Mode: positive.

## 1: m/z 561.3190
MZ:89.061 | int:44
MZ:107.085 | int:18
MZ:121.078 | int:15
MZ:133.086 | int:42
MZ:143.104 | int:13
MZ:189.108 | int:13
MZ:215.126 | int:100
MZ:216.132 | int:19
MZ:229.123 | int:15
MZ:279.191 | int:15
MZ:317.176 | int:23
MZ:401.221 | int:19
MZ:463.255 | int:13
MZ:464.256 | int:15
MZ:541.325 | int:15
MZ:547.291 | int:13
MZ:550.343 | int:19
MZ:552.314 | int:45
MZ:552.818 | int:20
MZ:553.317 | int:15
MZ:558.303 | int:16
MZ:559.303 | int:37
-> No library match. No formula scored well. Small ions: 133.086 C6H13O3+, 107.085 C8H11+. Commonly read as 133.086 (polyethylene glycol unit), though other structures fit. Eluted at 237 s.

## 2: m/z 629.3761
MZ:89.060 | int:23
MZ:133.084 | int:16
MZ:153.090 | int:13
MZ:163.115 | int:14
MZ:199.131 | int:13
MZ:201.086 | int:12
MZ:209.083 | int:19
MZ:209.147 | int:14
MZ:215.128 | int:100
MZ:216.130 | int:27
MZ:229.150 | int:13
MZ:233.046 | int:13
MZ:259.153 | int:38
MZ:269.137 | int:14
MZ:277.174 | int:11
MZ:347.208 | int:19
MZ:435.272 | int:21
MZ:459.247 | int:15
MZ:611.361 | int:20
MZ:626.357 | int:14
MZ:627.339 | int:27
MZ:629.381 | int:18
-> Composition C29H57O14+; not identified further. A better scan would help confirm this. Eluted at 227 s.

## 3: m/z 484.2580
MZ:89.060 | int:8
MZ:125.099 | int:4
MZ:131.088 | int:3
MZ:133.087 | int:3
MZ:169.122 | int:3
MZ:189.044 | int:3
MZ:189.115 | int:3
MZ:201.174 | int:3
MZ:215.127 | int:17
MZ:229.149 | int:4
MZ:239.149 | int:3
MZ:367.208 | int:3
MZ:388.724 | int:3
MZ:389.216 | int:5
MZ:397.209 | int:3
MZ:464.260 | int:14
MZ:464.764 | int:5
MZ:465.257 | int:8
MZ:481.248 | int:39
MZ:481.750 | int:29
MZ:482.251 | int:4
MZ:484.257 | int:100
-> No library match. No formula scored well. Small ions: 169.122 C10H17O2+, 89.060 C4H9O2+. Commonly read as 89.060 (polyethylene glycol unit), though other structures fit. Eluted at 230 s.

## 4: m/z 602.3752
MZ:89.060 | int:13 | annotation:C4H9O2+
MZ:125.098 | int:10
MZ:127.076 | int:6
MZ:133.087 | int:19
MZ:197.119 | int:8
MZ:215.127 | int:100 | annotation:C11H19O4+
MZ:216.130 | int:22
MZ:259.157 | int:28 | annotation:C16H21NO2+•
MZ:291.152 | int:9
MZ:303.174 | int:9 | annotation:C22H23O+
MZ:335.136 | int:6
MZ:347.217 | int:7
MZ:419.223 | int:6
MZ:429.177 | int:7
MZ:567.345 | int:23
MZ:568.347 | int:9
MZ:585.353 | int:22
MZ:586.349 | int:7
MZ:587.344 | int:6
MZ:599.313 | int:7
MZ:600.339 | int:6
MZ:602.374 | int:100 | annotation:C27H56NO13+ precursor
-> Tentative composition C27H56NO13+. A better scan would help confirm this. Eluted at 224 s.

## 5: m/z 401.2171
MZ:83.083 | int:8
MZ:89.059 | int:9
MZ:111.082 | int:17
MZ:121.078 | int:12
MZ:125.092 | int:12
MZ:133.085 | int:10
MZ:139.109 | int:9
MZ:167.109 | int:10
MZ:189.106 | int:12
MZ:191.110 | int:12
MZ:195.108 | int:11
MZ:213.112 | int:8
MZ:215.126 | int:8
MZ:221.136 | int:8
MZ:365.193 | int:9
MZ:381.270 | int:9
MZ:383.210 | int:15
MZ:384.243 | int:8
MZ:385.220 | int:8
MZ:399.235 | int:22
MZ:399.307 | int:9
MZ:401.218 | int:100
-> Tentative composition C20H33O8+. Eluted at 235 s.

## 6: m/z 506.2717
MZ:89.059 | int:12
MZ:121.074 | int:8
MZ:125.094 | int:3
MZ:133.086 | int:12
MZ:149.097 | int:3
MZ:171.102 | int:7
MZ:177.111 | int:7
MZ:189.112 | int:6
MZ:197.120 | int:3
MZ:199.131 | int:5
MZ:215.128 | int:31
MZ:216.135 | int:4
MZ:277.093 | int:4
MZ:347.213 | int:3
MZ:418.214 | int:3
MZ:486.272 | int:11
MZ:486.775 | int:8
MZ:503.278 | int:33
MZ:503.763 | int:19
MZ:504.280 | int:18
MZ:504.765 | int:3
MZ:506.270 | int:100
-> Tentative composition C25H41NNaO8+. Another ion of the same compound would help confirm this. Eluted at 232 s.

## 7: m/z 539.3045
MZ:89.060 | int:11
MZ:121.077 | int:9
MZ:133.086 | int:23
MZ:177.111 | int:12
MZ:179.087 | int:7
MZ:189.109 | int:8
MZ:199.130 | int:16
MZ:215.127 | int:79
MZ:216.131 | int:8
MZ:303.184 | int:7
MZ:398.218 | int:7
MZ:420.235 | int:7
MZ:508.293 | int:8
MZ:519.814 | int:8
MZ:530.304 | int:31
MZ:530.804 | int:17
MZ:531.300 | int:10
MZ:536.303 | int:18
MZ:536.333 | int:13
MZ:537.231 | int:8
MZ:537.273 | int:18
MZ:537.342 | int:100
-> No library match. No formula scored well. Small ions: 133.086 C6H13O3+, 89.060 C4H9O2+. Commonly read as 133.086 (polyethylene glycol unit), though other structures fit. Eluted at 235 s.

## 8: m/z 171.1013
MZ:79.049 | int:7
MZ:81.061 | int:4
MZ:83.090 | int:7
MZ:85.065 | int:11 | annotation:C5H9O+ (C4H6O2 lost)
MZ:91.056 | int:4
MZ:93.069 | int:15 | annotation:C7H9+ (C2H6O3 lost)
MZ:99.044 | int:41 | annotation:C5H7O2+ (C4H8O lost)
MZ:101.024 | int:36 | annotation:C4H5O3+ (C5H10 lost)
MZ:107.020 | int:6
MZ:107.085 | int:30 | annotation:C8H11+ (CH2O2 + H2O lost)
MZ:108.086 | int:4
MZ:109.063 | int:8
MZ:111.045 | int:27 | annotation:C6H7O2+ (C3H8O lost)
MZ:111.119 | int:5
MZ:113.061 | int:4
MZ:115.042 | int:7
MZ:117.067 | int:6
MZ:123.973 | int:4
MZ:125.097 | int:17 | annotation:C8H13O+ (CH2O2 lost)
MZ:135.081 | int:13
MZ:153.096 | int:6
MZ:171.100 | int:100 | annotation:C9H15O3+ precursor
-> C9H15O3+; most likely C9H14O3 as [M+H]+. No structure assigned. A better scan would help confirm this. Eluted at 234 s.
Candidates for C9H14O3 [M+H]+, with the chance of each: 4-methoxy-2-propyl-2,3-dihydropyran-6-one, CCCC1CC(OC)=CC(=O)O1: 0.10; not listed: 0.90

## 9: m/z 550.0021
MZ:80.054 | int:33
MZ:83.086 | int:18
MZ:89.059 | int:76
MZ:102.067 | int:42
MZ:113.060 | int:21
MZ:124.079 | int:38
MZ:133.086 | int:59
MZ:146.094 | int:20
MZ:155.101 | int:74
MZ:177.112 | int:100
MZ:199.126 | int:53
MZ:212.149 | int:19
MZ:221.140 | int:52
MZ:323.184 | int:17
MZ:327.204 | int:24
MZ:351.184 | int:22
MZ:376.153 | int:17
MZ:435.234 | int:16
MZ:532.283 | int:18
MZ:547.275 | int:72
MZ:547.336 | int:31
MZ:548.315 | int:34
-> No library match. No formula scored well. Small ions: 133.086 C6H13O3+, 89.059 C4H9O2+, 83.086 C6H11+. Commonly read as 133.086 (polyethylene glycol unit), 89.059 (polyethylene glycol unit), though other structures fit. Eluted at 225 s.

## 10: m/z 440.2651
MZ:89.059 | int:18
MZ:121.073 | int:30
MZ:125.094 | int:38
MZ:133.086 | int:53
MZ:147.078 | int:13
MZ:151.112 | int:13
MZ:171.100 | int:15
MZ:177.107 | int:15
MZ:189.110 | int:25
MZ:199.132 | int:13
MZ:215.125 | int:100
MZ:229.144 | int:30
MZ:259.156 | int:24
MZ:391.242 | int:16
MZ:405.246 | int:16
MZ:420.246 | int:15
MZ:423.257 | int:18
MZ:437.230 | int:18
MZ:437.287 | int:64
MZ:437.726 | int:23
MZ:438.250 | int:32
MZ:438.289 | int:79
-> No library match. No formula scored well. Small ions: 151.112 C10H15O+, 133.086 C6H13O3+, 89.059 C4H9O2+. Commonly read as 133.086 (polyethylene glycol unit), 89.059 (polyethylene glycol unit), though other structures fit. Eluted at 228 s.

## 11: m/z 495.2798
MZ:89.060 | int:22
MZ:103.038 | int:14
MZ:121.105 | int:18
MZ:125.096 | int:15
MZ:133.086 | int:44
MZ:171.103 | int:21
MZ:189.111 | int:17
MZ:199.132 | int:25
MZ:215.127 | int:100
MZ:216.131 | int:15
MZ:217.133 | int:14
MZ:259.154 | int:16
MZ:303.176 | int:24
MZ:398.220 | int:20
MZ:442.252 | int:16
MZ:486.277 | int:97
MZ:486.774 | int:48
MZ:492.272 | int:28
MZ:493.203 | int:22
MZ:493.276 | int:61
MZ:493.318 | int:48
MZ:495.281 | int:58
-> Tentative composition C23H43O11+. A better scan would help confirm this. Much of the strong signal is not assigned to this ion. Eluted at 232 s.

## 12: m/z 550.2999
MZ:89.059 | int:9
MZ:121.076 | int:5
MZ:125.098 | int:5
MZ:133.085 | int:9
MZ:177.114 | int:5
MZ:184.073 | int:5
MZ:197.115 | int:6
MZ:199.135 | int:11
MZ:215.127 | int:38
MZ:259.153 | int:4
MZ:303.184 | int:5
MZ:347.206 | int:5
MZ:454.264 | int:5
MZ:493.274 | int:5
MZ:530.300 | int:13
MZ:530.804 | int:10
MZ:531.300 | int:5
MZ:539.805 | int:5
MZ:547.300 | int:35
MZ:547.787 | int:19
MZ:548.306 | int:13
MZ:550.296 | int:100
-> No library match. No formula scored well. Small ions: 121.076 C7H9N2+, 89.059 C4H9O2+. Commonly read as 89.059 (polyethylene glycol unit), though other structures fit. Eluted at 235 s.

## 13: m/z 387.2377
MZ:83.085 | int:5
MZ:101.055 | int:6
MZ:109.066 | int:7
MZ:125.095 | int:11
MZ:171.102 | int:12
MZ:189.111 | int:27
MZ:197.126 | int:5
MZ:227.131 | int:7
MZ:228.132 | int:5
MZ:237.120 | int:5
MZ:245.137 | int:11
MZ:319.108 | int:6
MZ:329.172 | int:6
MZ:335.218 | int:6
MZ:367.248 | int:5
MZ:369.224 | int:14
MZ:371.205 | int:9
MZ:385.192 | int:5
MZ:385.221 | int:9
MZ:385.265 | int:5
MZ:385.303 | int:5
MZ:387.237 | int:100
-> Tentative composition C20H35O7+. Eluted at 239 s.

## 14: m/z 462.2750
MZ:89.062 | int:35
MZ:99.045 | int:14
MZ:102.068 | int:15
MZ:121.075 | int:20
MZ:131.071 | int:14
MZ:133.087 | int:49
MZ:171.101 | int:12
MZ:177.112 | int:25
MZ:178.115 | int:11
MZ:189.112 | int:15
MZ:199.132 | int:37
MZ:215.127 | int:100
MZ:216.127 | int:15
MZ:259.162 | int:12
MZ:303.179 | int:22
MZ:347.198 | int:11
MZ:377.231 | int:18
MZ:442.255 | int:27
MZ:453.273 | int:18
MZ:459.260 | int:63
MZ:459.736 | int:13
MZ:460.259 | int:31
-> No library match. No formula scored well. Small ions: 171.101 C9H15O3+, 131.071 C6H11O3+, 121.075 C7H9N2+. Eluted at 230 s.

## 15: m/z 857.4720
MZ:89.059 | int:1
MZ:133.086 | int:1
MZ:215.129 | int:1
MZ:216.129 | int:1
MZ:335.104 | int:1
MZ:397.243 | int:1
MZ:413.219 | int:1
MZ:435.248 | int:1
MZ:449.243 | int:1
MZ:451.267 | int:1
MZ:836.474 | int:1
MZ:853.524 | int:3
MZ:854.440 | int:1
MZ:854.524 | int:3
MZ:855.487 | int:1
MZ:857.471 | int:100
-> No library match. No formula scored well. Small ions: 133.086 C6H13O3+, 89.059 C4H9O2+. Commonly read as 133.086 (polyethylene glycol unit), 89.059 (polyethylene glycol unit), though other structures fit. Eluted at 227 s.

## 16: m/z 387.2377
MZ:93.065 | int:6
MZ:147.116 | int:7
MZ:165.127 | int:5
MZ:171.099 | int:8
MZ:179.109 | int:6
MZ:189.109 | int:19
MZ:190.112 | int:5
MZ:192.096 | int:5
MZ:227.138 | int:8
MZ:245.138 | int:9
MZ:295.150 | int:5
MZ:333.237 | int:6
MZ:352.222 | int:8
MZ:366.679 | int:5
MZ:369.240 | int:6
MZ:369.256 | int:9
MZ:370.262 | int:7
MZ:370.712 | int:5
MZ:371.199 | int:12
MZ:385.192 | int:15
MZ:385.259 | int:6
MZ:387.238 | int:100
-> Tentative composition C20H35O7+. A better scan would help confirm this. Eluted at 238 s.

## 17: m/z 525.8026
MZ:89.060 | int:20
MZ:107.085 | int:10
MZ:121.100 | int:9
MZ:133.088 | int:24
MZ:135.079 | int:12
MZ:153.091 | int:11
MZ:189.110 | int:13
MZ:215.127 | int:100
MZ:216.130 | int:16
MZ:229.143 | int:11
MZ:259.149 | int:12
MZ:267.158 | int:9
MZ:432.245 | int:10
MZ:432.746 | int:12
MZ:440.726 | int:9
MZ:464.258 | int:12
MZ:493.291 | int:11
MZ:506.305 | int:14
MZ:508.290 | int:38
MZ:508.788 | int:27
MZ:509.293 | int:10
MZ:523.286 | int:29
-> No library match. No formula scored well. Small ions: 121.100 C9H13+, 107.085 C8H11+, 89.060 C4H9O2+. Commonly read as 89.060 (polyethylene glycol unit), though other structures fit. Eluted at 233 s.

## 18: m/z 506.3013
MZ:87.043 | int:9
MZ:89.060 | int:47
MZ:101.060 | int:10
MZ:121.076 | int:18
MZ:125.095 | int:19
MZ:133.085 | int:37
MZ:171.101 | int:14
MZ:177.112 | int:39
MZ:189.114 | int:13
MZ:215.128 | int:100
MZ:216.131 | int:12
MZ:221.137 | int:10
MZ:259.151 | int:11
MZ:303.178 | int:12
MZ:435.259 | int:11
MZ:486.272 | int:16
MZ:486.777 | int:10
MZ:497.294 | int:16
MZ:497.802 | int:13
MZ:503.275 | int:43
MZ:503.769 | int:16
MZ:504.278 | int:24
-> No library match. No formula scored well. Small ions: 121.076 C7H9N2+, 101.060 C5H9O2+, 89.060 C4H9O2+. Commonly read as 89.060 (polyethylene glycol unit), though other structures fit. Eluted at 234 s.

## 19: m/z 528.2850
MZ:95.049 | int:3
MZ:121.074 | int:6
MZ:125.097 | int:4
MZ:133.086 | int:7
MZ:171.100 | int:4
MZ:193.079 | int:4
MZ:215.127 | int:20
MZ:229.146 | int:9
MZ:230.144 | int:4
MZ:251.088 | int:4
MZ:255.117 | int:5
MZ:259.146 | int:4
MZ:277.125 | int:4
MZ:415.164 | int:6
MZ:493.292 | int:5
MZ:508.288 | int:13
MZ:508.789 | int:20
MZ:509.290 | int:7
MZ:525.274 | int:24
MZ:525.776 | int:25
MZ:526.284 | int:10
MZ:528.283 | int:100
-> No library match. No formula scored well. Small ions: 133.086 C6H13O3+, 125.097 C8H13O+. Commonly read as 133.086 (polyethylene glycol unit), though other structures fit. Eluted at 233 s.

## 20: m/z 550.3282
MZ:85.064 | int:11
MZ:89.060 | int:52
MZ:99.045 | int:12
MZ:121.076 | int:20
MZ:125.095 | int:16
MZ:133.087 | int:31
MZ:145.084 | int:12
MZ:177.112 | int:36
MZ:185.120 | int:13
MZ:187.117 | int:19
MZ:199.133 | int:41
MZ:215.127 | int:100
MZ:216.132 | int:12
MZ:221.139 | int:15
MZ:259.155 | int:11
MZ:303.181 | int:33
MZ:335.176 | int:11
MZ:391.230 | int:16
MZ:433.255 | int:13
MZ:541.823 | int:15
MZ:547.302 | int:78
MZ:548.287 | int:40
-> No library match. No formula scored well. Small ions: 121.076 C7H9N2+, 89.060 C4H9O2+. Commonly read as 89.060 (polyethylene glycol unit), though other structures fit. Eluted at 237 s.

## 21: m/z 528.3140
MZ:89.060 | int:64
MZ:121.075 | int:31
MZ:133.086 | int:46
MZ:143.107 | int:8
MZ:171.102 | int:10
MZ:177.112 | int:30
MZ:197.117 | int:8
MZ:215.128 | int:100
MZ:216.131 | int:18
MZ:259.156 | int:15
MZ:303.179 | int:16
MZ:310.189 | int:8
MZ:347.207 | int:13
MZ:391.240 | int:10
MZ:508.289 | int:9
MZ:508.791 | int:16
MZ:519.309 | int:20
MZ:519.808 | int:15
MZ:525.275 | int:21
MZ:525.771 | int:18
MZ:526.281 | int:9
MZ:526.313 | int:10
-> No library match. No formula scored well. Small ions: 171.102 C9H15O3+, 143.107 C8H15O2+, 133.086 C6H13O3+, 89.060 C4H9O2+. Commonly read as 133.086 (polyethylene glycol unit), 89.060 (polyethylene glycol unit), though other structures fit. Eluted at 235 s.

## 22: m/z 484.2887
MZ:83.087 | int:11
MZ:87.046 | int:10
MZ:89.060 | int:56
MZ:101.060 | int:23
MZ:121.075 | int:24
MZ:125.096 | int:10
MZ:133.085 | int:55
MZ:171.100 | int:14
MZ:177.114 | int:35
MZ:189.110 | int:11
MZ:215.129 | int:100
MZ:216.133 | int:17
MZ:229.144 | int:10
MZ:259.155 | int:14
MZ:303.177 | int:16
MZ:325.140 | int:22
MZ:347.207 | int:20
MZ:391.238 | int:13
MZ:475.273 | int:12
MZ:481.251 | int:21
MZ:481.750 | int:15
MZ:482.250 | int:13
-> Tentative composition C25H42NO8+. A better scan would help confirm this. Eluted at 232 s.
